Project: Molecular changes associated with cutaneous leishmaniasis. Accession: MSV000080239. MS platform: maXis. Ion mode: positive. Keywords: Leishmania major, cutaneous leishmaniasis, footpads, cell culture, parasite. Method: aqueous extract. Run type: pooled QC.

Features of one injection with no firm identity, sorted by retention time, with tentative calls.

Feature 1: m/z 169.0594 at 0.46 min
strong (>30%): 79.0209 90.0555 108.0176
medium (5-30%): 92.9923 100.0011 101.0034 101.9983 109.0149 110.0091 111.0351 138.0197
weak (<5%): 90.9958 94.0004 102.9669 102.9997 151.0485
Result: [M+Na]+ of C5H10N2O3, probably Glutamine, NC(=O)CCC(N)C(=O)O. Class: Carboxylic acids and derivatives. Another ion of the same compound would help confirm this. Confidence 0.87.
Assigned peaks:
100.0011 CH3NNaO3+ (C4H7N lost)
90.0555 C3H8NO2+ (C2H2NNaO lost)

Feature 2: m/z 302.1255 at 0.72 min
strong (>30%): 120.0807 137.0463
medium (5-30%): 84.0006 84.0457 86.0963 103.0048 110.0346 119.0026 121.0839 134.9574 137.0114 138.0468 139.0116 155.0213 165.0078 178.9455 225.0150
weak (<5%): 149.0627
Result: By mass alone: 120.0807 C8H10N+, 110.0346 C4H4N3O+, 86.0963 C5H12N+. No formula scored well. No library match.

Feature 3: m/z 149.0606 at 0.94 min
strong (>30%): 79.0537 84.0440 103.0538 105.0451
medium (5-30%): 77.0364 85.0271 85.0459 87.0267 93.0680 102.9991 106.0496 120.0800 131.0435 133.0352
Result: Best ion formula, uncertain: C9H9O2+. A better scan would help confirm this. Confidence 0.69.
Assigned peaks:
103.0538 C8H7+ (CH2O2 lost)
79.0537 C6H7+ (C3H2O2 lost)

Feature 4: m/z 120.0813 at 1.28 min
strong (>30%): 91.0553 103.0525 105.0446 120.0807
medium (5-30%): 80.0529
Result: Ion formula C8H10N+; adduct and structure open.

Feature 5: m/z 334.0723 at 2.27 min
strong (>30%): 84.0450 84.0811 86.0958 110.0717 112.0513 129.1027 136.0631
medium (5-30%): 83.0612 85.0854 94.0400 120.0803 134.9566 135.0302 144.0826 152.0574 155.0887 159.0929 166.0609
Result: By mass alone: 135.0302 C5H3N4O+, 129.1027 C6H13N2O+, 120.0803 C8H10N+, 110.0717 C5H8N3+, 94.0400 C4H4N3+, 84.0811 C5H10N+, 84.0450 C4H6NO+. Tentative formulas, best first: C11H16N3O7S+, score 0.13. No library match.

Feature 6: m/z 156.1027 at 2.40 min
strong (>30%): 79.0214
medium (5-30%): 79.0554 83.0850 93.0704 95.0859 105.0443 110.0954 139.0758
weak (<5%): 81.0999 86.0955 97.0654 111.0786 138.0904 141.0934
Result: Ion formula C8H14NO2+; adduct and structure open. Much of the strong signal is not assigned to this ion.

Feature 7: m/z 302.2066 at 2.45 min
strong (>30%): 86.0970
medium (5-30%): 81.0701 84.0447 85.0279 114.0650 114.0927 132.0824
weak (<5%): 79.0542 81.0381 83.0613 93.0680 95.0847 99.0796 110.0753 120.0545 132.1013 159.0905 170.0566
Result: By mass alone: 86.0970 C5H12N+, 85.0279 C4H5O2+, 84.0447 C4H6NO+, 81.0701 C6H9+. No formula scored well. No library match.

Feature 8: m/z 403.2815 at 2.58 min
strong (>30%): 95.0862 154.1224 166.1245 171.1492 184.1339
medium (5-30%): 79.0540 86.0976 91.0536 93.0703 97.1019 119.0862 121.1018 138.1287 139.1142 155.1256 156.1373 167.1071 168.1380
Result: Best ion formula, uncertain: C20H39N2O6+. Another ion of the same compound would help confirm this. Confidence 0.88.
Assigned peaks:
184.1339 C10H18NO2+
171.1492 C9H19N2O+
168.1380 C10H18NO+
167.1071 C10H15O2+
154.1224 C9H16NO+
138.1287 C9H16N+
121.1018 C9H13+
119.0862 C9H11+
97.1019 C7H13+
95.0862 C7H11+
93.0703 C7H9+
91.0536 C7H7+
79.0540 C6H7+

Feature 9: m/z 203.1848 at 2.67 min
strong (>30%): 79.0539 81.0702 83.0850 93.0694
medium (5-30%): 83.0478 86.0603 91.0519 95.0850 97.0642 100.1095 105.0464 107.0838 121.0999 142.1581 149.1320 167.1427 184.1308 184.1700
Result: No formula scored well. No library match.

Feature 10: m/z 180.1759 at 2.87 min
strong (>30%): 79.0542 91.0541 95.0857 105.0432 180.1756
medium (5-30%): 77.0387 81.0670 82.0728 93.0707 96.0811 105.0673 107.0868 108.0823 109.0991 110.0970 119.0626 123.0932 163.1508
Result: Ion C12H22N+, likely [M+H]+ of C12H21N; structure open.

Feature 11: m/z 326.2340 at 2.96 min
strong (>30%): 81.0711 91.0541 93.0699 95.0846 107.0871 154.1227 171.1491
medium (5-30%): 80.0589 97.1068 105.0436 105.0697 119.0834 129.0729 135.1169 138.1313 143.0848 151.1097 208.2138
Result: Ion formula C18H32NO4+; adduct and structure open.

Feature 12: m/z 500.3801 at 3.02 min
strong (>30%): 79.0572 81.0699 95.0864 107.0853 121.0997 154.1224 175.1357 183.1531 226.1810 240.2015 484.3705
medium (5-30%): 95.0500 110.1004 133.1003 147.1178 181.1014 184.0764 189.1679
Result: By mass alone: 154.1224 C9H16NO+, 107.0853 C8H11+, 81.0699 C6H9+. No formula scored well. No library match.

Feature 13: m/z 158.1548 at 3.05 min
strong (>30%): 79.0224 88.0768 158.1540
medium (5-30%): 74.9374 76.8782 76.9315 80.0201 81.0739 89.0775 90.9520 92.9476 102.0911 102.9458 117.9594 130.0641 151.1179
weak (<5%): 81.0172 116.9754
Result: Ion C9H20NO+, likely [M+H]+ of C9H19NO; structure open.

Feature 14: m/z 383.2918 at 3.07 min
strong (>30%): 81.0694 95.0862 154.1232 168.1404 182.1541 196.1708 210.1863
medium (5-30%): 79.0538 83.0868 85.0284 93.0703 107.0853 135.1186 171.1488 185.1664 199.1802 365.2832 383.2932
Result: Ion formula C21H39N2O4+; adduct and structure open. Confidence 0.96.
Assigned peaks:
383.2932 C21H39N2O4+ (precursor)
199.1802 C11H23N2O+
182.1541 C11H20NO+
171.1488 C9H19N2O+
154.1232 C9H16NO+
107.0853 C8H11+
95.0862 C7H11+
93.0703 C7H9+
85.0284 C4H5O2+
81.0694 C6H9+
79.0538 C6H7+

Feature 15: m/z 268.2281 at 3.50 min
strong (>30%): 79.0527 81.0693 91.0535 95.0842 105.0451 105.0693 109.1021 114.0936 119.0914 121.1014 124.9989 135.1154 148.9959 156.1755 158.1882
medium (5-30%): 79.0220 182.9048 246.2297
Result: Ion formula C16H30NO2+; adduct and structure open. Much of the strong signal is not assigned to this ion.

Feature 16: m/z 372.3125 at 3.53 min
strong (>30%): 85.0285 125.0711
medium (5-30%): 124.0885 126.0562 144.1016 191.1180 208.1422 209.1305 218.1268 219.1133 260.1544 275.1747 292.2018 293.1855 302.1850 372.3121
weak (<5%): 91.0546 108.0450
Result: Ion formula C21H42NO4+; adduct and structure open.

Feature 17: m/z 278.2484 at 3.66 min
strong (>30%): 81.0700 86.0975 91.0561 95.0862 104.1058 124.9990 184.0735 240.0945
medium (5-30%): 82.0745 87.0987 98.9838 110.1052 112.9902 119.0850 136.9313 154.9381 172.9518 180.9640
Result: By mass alone: 119.0850 C9H11+, 95.0862 C7H11+, 81.0700 C6H9+. No formula scored well. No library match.

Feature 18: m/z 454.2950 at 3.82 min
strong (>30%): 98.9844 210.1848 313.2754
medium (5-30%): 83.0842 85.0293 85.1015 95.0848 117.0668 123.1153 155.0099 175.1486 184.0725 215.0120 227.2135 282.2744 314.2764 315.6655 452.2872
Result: Ion formula C21H45NO7P+; adduct and structure open.

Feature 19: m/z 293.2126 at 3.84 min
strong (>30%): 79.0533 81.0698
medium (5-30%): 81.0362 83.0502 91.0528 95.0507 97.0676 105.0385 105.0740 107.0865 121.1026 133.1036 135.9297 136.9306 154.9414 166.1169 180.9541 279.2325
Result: Best ion formula, uncertain: C18H29O3+.

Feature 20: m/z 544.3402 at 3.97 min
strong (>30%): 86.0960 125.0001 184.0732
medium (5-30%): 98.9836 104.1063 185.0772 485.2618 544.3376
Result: A weak lead: LPC 20:4, C28H50NO7P, [M+H]+. Confidence 0.61.
Assigned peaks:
544.3376 C28H51NO7P+ (precursor)
184.0732 C5H15NO4P+
125.0001 C2H6O4P+
104.1063 C5H14NO+
98.9836 H4O4P+
86.0960 C5H12N+

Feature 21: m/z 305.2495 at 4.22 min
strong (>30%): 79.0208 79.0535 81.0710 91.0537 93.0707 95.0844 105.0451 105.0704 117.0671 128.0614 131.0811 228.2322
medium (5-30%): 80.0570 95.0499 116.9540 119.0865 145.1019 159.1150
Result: Ion formula C20H33O2+; adduct and structure open.

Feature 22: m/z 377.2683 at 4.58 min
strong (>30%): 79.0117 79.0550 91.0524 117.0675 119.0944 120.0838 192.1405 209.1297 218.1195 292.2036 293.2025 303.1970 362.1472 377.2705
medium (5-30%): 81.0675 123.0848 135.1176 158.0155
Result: Ion formula C21H38NaO4+; adduct and structure open. Another ion of the same compound would help confirm this.

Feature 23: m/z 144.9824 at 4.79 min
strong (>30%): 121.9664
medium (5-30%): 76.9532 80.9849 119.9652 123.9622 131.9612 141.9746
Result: Reads as inorganic or metal-containing ion. Confidence 0.80.

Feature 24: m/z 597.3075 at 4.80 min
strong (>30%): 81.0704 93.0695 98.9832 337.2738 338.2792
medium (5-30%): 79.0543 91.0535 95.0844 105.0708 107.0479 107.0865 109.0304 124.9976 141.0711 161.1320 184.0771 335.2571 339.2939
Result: A weak lead: LPI 18:2, C27H49O12P, [M+H]+. A better scan would help confirm this. Confidence 0.53.
Assigned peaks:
337.2738 C21H37O3+
335.2571 C21H35O3+
161.1320 C12H17+
105.0708 C8H9+
98.9832 H4O4P+
93.0695 C7H9+
91.0535 C7H7+
81.0704 C6H9+
79.0543 C6H7+

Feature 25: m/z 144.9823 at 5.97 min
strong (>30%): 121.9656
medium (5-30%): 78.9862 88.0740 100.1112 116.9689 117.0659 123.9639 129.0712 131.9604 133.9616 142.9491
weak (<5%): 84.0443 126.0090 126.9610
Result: Reads as inorganic or metal-containing ion. Confidence 0.80.

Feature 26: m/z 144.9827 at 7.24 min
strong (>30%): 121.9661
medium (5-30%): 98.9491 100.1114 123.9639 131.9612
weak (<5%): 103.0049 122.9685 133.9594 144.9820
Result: Reads as inorganic or metal-containing ion. Confidence 0.80.

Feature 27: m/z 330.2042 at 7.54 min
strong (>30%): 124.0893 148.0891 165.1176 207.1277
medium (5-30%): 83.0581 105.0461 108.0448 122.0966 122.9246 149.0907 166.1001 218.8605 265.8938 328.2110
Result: By mass alone: 122.0966 C8H12N+, 108.0448 C6H6NO+. No formula scored well. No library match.
